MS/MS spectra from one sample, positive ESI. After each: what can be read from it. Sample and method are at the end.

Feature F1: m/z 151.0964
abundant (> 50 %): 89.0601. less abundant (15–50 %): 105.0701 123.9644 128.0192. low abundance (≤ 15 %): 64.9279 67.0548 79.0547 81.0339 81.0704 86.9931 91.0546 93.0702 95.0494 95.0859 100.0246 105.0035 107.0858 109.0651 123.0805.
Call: [M+H]+ of C6H14O4; a weak lead is Triethylene glycol, OCCOCCOCCO or something close to it. Observed at 49 s.
Annotated peaks: 67.0548 C5H7+ loss of CH8O4; 79.0547 C6H7+ loss of H8O4; 81.0339 C5H5O+ loss of CH10O3; 89.0601 C4H9O2+ loss of C2H6O2
Ranked candidates for C6H14O4 [M+H]+: Triethylene glycol, OCCOCCOCCO 0.49; other 0.51

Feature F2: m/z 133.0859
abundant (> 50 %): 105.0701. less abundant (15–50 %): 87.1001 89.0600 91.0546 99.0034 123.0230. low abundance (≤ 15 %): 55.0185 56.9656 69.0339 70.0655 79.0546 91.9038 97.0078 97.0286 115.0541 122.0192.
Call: Tentative composition C6H13O3+. May be an in-source fragment. Much of the strong signal is not assigned to this ion. Observed at 49 s.

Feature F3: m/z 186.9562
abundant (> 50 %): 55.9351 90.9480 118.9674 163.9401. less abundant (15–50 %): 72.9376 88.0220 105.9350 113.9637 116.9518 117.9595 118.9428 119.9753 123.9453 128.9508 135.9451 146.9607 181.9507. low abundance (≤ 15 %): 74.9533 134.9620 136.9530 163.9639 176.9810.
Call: Reads as inorganic or metal-containing ion. Observed at 51 s.

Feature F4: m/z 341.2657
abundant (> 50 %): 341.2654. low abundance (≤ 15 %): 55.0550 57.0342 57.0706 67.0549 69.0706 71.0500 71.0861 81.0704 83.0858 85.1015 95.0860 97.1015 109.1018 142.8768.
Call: By mass alone: 109.1018 C8H13+, 97.1015 C7H13+, 95.0860 C7H11+, 85.1015 C6H13+, 83.0858 C6H11+, 81.0704 C6H9+, 71.0861 C5H11+, 69.0706 C5H9+, 67.0549 C5H7+, 57.0706 C4H9+, 57.0342 C3H5O+, 55.0550 C4H7+. Formula candidates: C18H38NaO4+ (score 0.19, explains 96%). Observed at 52 s.

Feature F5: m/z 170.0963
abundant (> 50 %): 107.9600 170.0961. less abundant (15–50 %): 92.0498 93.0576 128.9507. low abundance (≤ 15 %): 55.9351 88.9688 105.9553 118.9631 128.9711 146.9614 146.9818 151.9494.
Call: Ion formula C12H12N+; adduct and structure open. Observed at 52 s.

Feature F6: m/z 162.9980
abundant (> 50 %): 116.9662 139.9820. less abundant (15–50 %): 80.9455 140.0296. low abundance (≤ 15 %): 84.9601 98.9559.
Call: Reads as inorganic or metal-containing ion. This scan alone may not settle the call. Observed at 52 s.

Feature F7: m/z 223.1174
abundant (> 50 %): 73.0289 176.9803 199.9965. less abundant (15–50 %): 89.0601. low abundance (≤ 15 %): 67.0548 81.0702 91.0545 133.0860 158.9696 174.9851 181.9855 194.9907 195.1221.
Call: Ion formula C9H19O6+; adduct and structure open. Much of the strong signal is not assigned to this ion. Observed at 53 s.

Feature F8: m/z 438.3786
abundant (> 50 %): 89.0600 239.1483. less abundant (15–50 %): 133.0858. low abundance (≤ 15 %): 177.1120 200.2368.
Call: Likely formula C23H48O6 ([M+NH4]+, ion C23H52NO6+). Observed at 53 s.
Annotated peaks: 200.2368 C13H30N+; 239.1483 C10H23O6+ loss of C13H29N
Ranked candidates for C23H48O6 [M+NH4]+: 2-[2-[2-[2-(2-tridecoxyethoxy)ethoxy]ethoxy]ethoxy]ethanol, CCCCCCCCCCCCCOCCOCCOCCOCCOCCO 0.20; CCCCCCCCCCCC(C)OCCOCCOCCOCCOCCO (in silico) 0.11; other 0.69

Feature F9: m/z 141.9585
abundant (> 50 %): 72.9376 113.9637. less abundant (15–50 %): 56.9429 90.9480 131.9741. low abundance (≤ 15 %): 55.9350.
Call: Reads as inorganic or metal-containing ion. Observed at 53 s.

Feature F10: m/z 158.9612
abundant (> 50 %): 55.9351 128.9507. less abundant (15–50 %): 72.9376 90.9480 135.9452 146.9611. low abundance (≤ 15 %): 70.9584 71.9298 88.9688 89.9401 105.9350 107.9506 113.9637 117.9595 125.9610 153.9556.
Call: Reads as inorganic or metal-containing ion. Observed at 53 s.

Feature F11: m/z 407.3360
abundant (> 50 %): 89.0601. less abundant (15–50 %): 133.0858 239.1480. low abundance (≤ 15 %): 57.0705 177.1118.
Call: [M+H]+ of C22H46O6; probably Laureth-5, CCCCCCCCCCCCOCCOCCOCCOCCOCCO or a near isomer. Observed at 54 s.
Annotated peaks: 57.0705 C4H9+
Ranked candidates for C22H46O6 [M+H]+: Laureth-5, CCCCCCCCCCCCOCCOCCOCCOCCOCCO 0.36; CCCCCCCCC(C)CCOCCOCCOCCOCCOCCO 0.04; CCCCCCC(C)CCCCOCCOCCOCCOCCOCCO 0.03; other 0.57

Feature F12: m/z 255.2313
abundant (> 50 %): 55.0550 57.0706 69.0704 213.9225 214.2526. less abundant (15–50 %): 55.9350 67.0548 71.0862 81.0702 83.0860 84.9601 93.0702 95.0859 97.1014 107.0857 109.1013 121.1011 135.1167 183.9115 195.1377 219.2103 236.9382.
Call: Ion formula C16H31O2+; adduct and structure open. Observed at 54 s.
Annotated peaks: 55.0550 C4H7+; 57.0706 C4H9+ loss of C12H22O2; 67.0548 C5H7+ loss of C11H24O2; 69.0704 C5H9+ loss of C11H22O2; 71.0862 C5H11+ loss of C11H20O2; 81.0702 C6H9+ loss of C10H22O2; 83.0860 C6H11+ loss of C10H20O2; 93.0702 C7H9+ loss of C9H22O2; 95.0859 C7H11+ loss of C9H20O2; 97.1014 C7H13+ loss of C9H18O2; 107.0857 C8H11+ loss of C8H20O2; 109.1013 C8H13+ loss of C8H18O2; 121.1011 C9H13+ loss of C7H18O2; 135.1167 C10H15+ loss of C6H16O2; 219.2103 C16H27+ loss of 2 H2O

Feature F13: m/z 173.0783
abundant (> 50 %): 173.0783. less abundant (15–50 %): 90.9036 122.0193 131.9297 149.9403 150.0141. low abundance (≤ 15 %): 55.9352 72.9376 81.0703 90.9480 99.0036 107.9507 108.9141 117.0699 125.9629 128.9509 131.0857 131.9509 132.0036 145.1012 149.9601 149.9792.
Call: Reads as inorganic or metal-containing ion. This scan alone may not settle the call. Observed at 55 s.

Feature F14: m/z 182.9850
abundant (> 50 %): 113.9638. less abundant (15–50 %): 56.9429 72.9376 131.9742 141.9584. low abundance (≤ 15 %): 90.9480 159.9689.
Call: Reads as inorganic or metal-containing ion. Observed at 57 s.

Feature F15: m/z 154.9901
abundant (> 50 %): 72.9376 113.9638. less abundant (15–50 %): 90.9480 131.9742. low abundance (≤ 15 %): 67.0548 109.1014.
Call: Reads as inorganic or metal-containing ion. Observed at 58 s.

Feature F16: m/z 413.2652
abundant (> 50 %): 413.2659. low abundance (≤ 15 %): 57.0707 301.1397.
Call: Ion formula C24H38NaO4+; adduct and structure open. This scan alone may not settle the call. Observed at 59 s.

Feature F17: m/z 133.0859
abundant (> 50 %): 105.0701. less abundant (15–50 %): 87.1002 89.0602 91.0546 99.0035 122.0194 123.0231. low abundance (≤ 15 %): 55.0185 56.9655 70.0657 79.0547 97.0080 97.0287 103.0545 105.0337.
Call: Tentative composition C6H13O3+. May be an in-source fragment. Much of the strong signal is not assigned to this ion. Observed at 60 s.

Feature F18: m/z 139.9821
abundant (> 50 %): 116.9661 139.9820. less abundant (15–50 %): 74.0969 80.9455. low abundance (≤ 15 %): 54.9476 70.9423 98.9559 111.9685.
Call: Reads as inorganic or metal-containing ion. Observed at 62 s.

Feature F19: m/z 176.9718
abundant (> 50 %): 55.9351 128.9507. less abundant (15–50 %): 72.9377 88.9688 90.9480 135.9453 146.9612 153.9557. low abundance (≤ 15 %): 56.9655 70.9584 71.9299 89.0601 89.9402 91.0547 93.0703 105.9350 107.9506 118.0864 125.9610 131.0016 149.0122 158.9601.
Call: Reads as inorganic or metal-containing ion. Observed at 62 s.

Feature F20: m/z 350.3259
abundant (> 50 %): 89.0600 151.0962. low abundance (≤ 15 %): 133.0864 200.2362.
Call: [M+NH4]+ of C19H40O4; a weak lead is 2-[2-(2-tridecoxyethoxy)ethoxy]ethanol, CCCCCCCCCCCCCOCCOCCOCCO or something close to it. Class: Organooxygen compounds. Observed at 62 s.
Annotated peaks: 151.0962 C6H15O4+ loss of C13H29N
Ranked candidates for C19H40O4 [M+NH4]+: 2-[2-(2-tridecoxyethoxy)ethoxy]ethanol, CCCCCCCCCCCCCOCCOCCOCCO 0.31; 2-[2-(2-tridecan-2-yloxyethoxy)ethoxy]ethanol, CCCCCCCCCCCC(C)OCCOCCOCCO 0.09; other 0.60

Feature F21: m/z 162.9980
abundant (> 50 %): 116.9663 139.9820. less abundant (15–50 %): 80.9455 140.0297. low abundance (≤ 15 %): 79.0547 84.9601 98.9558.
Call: Reads as inorganic or metal-containing ion. This scan alone may not settle the call. Observed at 63 s.

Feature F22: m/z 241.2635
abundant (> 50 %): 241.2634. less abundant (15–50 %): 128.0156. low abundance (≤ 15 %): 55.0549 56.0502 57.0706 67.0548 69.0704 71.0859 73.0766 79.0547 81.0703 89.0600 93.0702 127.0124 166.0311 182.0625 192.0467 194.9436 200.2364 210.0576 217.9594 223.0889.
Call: By mass alone: 73.0766 C3H9N2+, 71.0859 C5H11+, 69.0704 C5H9+, 57.0706 C4H9+, 56.0502 C3H6N+, 55.0549 C4H7+. Observed at 64 s.

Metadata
Acquired on: q-exactive plus
Run type: blank
Dataset: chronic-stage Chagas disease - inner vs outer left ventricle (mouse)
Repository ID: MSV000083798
